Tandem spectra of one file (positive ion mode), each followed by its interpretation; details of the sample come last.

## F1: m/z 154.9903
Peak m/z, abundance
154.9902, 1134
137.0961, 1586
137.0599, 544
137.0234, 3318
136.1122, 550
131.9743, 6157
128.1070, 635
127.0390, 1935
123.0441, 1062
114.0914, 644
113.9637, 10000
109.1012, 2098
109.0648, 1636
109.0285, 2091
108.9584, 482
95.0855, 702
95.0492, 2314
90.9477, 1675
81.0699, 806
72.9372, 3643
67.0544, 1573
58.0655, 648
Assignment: Probably not a sample metabolite as such: iron adduct ion, FeC4H7N2O+. Confidence 0.93. Elutes at 179 s.

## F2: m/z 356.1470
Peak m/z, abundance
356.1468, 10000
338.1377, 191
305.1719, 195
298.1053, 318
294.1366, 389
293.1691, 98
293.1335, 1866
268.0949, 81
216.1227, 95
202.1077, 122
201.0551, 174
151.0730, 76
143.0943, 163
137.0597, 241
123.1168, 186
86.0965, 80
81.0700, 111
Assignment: Composition C18H23NNaO5+; not identified further. This ion alone may not settle the call. Elutes at 196 s.

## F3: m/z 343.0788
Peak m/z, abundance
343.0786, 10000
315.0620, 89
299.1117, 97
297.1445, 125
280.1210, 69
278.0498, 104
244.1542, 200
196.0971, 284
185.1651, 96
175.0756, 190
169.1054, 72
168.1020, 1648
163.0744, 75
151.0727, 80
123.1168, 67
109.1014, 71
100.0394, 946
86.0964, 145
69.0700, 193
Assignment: Best ion formula, uncertain: C16H16NaO7+. This ion alone may not settle the call. Elutes at 187 s.

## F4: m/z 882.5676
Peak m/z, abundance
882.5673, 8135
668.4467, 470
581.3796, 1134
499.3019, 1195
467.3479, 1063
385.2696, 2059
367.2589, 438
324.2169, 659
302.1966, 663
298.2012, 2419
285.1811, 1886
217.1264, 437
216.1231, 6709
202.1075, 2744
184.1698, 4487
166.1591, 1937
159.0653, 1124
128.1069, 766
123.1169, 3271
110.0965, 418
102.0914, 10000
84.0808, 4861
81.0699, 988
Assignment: Low-mass fragments fit 166.1591 C11H20N+, 159.0653 C7H11O4+, 128.1069 C7H14NO+, 123.1169 C9H15+, 102.0914 C5H12NO+, 84.0808 C5H10N+, 81.0699 C6H9+. Often a marker: 84.0808 (lysine or pipecolate immonium); isomers are possible. Elutes at 183 s.

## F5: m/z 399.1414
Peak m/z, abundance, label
399.1415, 10000, C20H24NaO7+ precursor
357.1485, 209, 
353.0675, 115, 
340.0312, 64, 
339.0273, 814, 
235.0957, 129, C13H15O4+
203.0651, 121, 
202.0604, 1523, C10H11NaO3+•
199.0728, 156, C11H12NaO2+
187.0365, 70, C9H8NaO3+
173.0556, 112, 
151.0737, 222, C7H12NaO2+
147.0655, 126, C6H11O4+
139.0729, 155, C6H12NaO2+
129.0546, 134, C6H9O3+
123.1165, 63, C9H15+
111.0443, 65, C6H7O2+
102.0916, 109, 
101.0599, 119, C5H9O2+
81.0699, 69, C6H9+
71.0857, 107, C5H11+
57.0702, 157, C4H9+
Assignment: C20H24NaO7+; most likely C20H24O7 as [M+Na]+. No structure assigned. Confidence 0.89. Elutes at 196 s.
Candidates for C20H24O7 [M+Na]+, with the chance of each: COc1cc(C(O)C(CO)Oc2ccc(C=CCO)cc2OC)ccc1O: 43% | not listed: 57%

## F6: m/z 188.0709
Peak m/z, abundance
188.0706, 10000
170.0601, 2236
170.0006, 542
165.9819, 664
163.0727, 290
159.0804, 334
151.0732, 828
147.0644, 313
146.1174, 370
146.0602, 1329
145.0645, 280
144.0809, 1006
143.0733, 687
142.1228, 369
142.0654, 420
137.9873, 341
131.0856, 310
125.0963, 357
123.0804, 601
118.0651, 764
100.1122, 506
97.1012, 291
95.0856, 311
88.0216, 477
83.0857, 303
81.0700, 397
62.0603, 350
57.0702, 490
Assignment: Composition C11H10NO2+; not identified further. Elutes at 192 s.

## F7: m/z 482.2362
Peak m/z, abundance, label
482.2352, 4968, C22H37NNaO9+ precursor
329.2151, 1144, 
328.2118, 10000, C17H30NO5+
299.2047, 415, 
298.2014, 4268, C16H28NO4+
166.1591, 5327, C11H20N+
145.0496, 412, C6H9O4+
123.1169, 2517, C9H15+
110.0965, 655, C7H12N+
84.0808, 8711, C5H10N+
Assignment: C22H37NNaO9+; most likely C22H37NO9 as [M+Na]+. No structure assigned. This ion alone may not settle the call. Confidence 0.81. Elutes at 178 s.

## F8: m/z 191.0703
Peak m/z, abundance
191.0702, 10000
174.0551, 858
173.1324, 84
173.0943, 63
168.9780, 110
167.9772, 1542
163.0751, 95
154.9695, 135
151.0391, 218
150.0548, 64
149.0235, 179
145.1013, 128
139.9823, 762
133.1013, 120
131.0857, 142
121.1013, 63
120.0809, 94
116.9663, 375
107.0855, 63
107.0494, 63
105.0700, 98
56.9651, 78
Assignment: Best ion formula, uncertain: C11H11O3+. A better scan would help confirm this. Elutes at 188 s.

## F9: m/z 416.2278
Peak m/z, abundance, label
416.2283, 7856, C20H34NO8+ precursor
357.1274, 651, 
313.1736, 584, 
312.1702, 1505, 
302.1503, 516, 
256.1818, 696, 
238.1547, 611, 
217.1269, 589, 
216.1232, 10000, C10H18NO4+
202.1076, 7124, C9H16NO4+
199.1442, 526, 
191.0653, 1770, 
177.0546, 1123, C10H9O3+
171.1491, 980, 
161.0547, 3806, 
159.0653, 2015, C7H11O4+
145.0497, 1171, C6H9O4+
143.0813, 1036, 
134.0965, 2091, C9H12N+
123.1169, 4792, C9H15+
121.0649, 693, C8H9O+
115.0390, 515, C5H7O3+
102.0913, 825, C5H12NO+
89.0598, 678, C4H9O2+
84.0808, 1030, C5H10N+
81.0699, 1110, C6H9+
73.0285, 604, C3H5O2+
58.0654, 3538, C3H8N+
Assignment: C20H34NO8+; most likely C20H33NO8 as [M+H]+. No structure assigned. A better scan would help confirm this. Confidence 0.86. Elutes at 182 s.

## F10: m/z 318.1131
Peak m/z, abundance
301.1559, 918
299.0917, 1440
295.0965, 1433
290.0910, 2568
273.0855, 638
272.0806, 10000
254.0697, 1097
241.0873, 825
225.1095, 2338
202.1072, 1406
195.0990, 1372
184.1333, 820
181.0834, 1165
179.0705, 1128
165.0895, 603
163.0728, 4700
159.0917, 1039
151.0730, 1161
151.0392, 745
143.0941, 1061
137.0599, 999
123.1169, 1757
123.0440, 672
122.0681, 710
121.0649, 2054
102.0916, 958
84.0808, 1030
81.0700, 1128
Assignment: Low-mass fragments fit 159.0917 C10H11N2+, 137.0599 C8H9O2+, 123.1169 C9H15+, 123.0440 C7H7O2+, 121.0649 C8H9O+, 102.0916 C5H12NO+, 84.0808 C5H10N+, 81.0700 C6H9+. Elutes at 197 s.

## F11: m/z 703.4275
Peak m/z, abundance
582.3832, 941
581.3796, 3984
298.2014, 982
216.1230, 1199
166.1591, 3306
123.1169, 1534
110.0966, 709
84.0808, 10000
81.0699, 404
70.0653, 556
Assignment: Low-mass fragments fit 166.1591 C11H20N+, 123.1169 C9H15+, 110.0966 C7H12N+, 84.0808 C5H10N+, 70.0653 C4H8N+. Often a marker: 84.0808 (lysine or pipecolate immonium); isomers are possible. Elutes at 181 s.

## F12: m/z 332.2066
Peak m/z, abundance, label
313.2164, 2430, 
291.1559, 3572, 
291.0648, 5489, 
286.0584, 2724, 
280.1548, 2265, C15H22NO4+
268.0484, 3180, 
210.2211, 3695, C14H28N+
202.1072, 2062, C9H16NO4+
183.0090, 2687, 
181.0843, 2660, 
165.0887, 3895, 
163.0729, 4381, 
151.0729, 10000, 
149.0599, 7220, C9H9O2+
139.0727, 3600, 
137.0598, 2706, C8H9O2+
123.1169, 3185, C9H15+
123.0441, 2668, C7H7O2+
121.0648, 2765, C8H9O+
120.0806, 2967, 
113.0596, 2218, C6H9O2+
109.1013, 4375, C8H13+
102.0915, 3362, 
95.0855, 2007, C7H11+
95.0490, 2128, C6H7O+
84.0809, 2356, 
81.0698, 3664, C6H9+
57.0701, 1774, C4H9+
Assignment: Best ion formula, uncertain: C16H30NO6+. A better scan would help confirm this. Confidence 0.83. Elutes at 189 s.

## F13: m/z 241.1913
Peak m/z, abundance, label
223.1304, 825, 
223.0970, 778, 
213.1024, 5215, 
200.1180, 2097, 
199.1160, 10000, 
198.1128, 2856, 
196.1334, 9824, C11H18NO2+
182.0900, 756, 
181.0860, 4319, 
177.1274, 804, C12H17O+
165.0911, 1129, 
163.0743, 910, 
156.1021, 1780, C8H14NO2+
154.1227, 8052, C9H16NO+
154.0958, 995, 
153.0910, 956, C9H13O2+
151.0732, 1000, 
137.0962, 4268, C9H13O+
135.0802, 571, 
128.1071, 4897, C7H14NO+
119.0857, 731, C9H11+
109.0648, 1044, C7H9O+
99.0443, 952, C5H7O2+
95.0856, 759, C7H11+
93.0698, 600, C7H9+
81.0699, 780, C6H9+
69.0700, 726, C5H9+
60.0447, 859, C2H6NO+
Assignment: C13H25N2O2+; most likely C13H21NO2 as [M+NH4]+. No structure assigned. Confidence 0.76. Elutes at 179 s.

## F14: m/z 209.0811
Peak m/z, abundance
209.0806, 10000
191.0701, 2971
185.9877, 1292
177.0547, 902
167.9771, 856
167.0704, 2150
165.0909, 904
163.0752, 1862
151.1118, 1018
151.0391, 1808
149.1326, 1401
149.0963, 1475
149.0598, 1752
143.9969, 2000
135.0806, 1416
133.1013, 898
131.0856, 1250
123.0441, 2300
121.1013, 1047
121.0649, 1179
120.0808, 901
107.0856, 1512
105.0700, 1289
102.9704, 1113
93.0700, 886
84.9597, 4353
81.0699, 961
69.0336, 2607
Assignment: Losses from the precursor: H2O to 191.0701, C2H2O to 167.0704, CH2O2 to 163.0752, C2H4O2 to 149.0598. Low-mass fragments fit 149.0963 C10H13O+, 135.0806 C9H11O+, 133.1013 C10H13+, 131.0856 C10H11+, 123.0441 C7H7O2+, 121.1013 C9H13+, 121.0649 C8H9O+, 107.0856 C8H11+, 105.0700 C8H9+, 93.0700 C7H9+, 81.0699 C6H9+, 69.0336 C4H5O+. Elutes at 188 s.

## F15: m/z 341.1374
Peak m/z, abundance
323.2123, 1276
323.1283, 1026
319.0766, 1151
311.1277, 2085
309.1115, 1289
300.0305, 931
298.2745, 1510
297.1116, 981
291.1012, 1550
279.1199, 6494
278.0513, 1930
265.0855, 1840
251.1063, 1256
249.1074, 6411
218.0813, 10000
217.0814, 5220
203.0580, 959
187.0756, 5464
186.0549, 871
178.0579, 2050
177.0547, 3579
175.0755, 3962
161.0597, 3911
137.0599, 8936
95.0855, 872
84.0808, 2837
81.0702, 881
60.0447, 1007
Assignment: Losses from the precursor: CH2O to 311.1277, CH4O to 309.1115. Low-mass fragments fit 137.0599 C8H9O2+, 95.0855 C7H11+, 84.0808 C5H10N+, 81.0702 C6H9+, 60.0447 C2H6NO+. Often a marker: 84.0808 (lysine or pipecolate immonium); isomers are possible. Elutes at 197 s.

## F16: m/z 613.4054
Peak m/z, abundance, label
613.4051, 2700, C32H57N2O9+ precursor
298.2013, 889, C16H28NO4+
216.1232, 1351, C10H18NO4+
142.1227, 505, C8H16NO+
123.1169, 1426, C9H15+
116.1071, 10000, C6H14NO+
84.0808, 1437, C5H10N+
81.0700, 475, C6H9+
Assignment: C32H57N2O9+; most likely C32H56N2O9 as [M+H]+. No structure assigned. Confidence 0.78. Elutes at 189 s.

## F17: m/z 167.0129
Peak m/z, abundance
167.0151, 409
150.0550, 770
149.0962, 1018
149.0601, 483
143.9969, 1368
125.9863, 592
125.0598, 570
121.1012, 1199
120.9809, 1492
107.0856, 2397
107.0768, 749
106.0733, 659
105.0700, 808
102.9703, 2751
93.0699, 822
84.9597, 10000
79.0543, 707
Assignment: Reads as inorganic or metal-containing ion. A better scan would help confirm this. Confidence 0.78. Elutes at 194 s.

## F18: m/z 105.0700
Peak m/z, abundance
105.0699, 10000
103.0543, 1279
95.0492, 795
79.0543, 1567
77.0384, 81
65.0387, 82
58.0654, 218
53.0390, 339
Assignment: Composition C8H9+; not identified further. Elutes at 190 s.

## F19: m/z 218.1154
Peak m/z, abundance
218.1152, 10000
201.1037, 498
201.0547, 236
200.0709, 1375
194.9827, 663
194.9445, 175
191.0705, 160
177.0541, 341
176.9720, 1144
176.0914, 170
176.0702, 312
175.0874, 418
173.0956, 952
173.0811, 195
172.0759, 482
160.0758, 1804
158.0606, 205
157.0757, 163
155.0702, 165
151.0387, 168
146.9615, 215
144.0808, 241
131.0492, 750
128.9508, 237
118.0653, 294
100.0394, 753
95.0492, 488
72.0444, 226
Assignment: Composition C11H17NNaO2+; not identified further. This ion alone may not settle the call. Elutes at 180 s.

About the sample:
Instrument: Q Exactive
Study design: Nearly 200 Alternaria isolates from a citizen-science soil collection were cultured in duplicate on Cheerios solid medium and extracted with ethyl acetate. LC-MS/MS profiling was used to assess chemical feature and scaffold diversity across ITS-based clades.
This injection: method: C18 reverse phase, positive ESI, Q Exactive; material: fungal culture extract; time: 3 weeks; run type: medium control; extract: ethyl acetate
Study: Chemical and Genetic Fungal Diversity
